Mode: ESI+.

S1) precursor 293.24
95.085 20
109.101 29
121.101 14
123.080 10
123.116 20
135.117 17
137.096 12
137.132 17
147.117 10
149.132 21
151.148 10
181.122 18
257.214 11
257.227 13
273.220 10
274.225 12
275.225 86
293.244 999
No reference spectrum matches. Formula: undetermined. RT = 16.7 min

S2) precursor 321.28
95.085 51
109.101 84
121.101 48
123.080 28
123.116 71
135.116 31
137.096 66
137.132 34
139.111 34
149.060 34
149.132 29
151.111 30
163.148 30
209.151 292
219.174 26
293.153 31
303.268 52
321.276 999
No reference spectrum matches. Formula: undetermined. Small ions: 163.148 C12H19+, 151.111 C10H15O+, 149.132 C11H17+, 137.132 C10H17+, 137.096 C9H13O+, 135.116 C10H15+, 123.116 C9H15+, 123.080 C8H11O+, 121.101 C9H13+, 109.101 C8H13+, 95.085 C7H11+. RT = 16.8 min

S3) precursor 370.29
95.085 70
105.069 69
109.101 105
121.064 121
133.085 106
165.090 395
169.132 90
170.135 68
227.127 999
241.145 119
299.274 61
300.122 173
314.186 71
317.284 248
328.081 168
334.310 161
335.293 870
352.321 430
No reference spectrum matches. Formula: undetermined. Small ions: 133.085 C6H13O3+, 121.064 C8H9O+, 109.101 C8H13+, 105.069 C8H9+, 95.085 C7H11+. RT = 16.8 min

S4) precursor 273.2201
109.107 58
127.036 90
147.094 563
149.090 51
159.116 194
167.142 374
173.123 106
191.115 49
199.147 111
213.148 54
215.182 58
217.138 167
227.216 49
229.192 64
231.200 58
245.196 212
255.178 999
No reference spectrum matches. Formula: undetermined. Small ions: 167.142 C11H19O+, 159.116 C12H15+. RT = 16.8 min

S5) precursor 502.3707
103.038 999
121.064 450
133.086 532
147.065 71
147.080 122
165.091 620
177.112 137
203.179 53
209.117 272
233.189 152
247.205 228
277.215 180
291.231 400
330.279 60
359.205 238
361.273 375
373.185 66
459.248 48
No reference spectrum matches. Formula: undetermined. Small ions: 147.065 C6H11O4+, 133.086 C6H13O3+, 121.064 C8H9O+, 103.038 C4H7O3+. Possible markers: 133.086 (polyethylene glycol unit). RT = 16.9 min

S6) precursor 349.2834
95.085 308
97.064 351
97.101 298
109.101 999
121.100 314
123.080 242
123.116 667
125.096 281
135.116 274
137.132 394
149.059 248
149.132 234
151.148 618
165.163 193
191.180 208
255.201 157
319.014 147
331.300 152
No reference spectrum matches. Formula: undetermined. Small ions: 165.163 C12H21+, 151.148 C11H19+, 149.132 C11H17+, 137.132 C10H17+, 135.116 C10H15+, 125.096 C8H13O+, 123.116 C9H15+, 121.100 C9H13+, 109.101 C8H13+, 97.101 C7H13+, 97.064 C6H9O+, 95.085 C7H11+. RT = 17.0 min

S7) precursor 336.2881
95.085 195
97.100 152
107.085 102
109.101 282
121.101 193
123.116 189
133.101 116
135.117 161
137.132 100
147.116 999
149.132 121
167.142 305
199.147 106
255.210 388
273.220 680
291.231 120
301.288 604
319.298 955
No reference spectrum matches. Formula: undetermined. Small ions: 167.142 C11H19O+, 149.132 C11H17+, 147.116 C11H15+, 137.132 C10H17+, 135.117 C10H15+, 133.101 C10H13+, 123.116 C9H15+, 121.101 C9H13+, 109.101 C8H13+, 107.085 C8H11+, 97.100 C7H13+, 95.085 C7H11+. RT = 17.0 min

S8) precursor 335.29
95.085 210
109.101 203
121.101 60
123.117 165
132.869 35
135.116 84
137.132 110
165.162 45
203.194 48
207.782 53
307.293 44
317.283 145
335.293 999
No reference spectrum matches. Formula: undetermined. Small ions: 135.116 C10H15+, 123.117 C9H15+, 121.101 C9H13+, 109.101 C8H13+, 95.085 C7H11+. RT = 17.6 min

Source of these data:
Organism: Homo sapiens
MS platform: LTQ Orbitrap Velos
Sample metadata: extract: MPLEx chloroform phase (lipids); material: primary human microvascular endothelial cells; treatment: mock infection; time: 36 h; method: lipidomics, positive mode, HSS T3 column, LTQ Orbitrap Velos
Title: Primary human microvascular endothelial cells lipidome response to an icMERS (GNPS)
Keywords: omics, lipidomics, MERS-CoV
